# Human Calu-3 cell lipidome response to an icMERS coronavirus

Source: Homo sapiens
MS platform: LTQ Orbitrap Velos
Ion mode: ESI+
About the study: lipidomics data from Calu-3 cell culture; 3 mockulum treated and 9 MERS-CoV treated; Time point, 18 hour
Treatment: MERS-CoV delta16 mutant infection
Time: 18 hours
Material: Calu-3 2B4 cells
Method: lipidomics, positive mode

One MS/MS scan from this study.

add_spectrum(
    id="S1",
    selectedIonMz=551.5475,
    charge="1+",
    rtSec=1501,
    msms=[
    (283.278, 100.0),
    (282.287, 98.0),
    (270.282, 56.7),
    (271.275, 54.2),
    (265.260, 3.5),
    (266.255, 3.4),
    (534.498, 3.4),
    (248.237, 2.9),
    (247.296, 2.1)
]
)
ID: Ion formula C35H71N2O2+; adduct and structure open. A better scan would help confirm this. Much of the strong signal is not assigned to this ion.
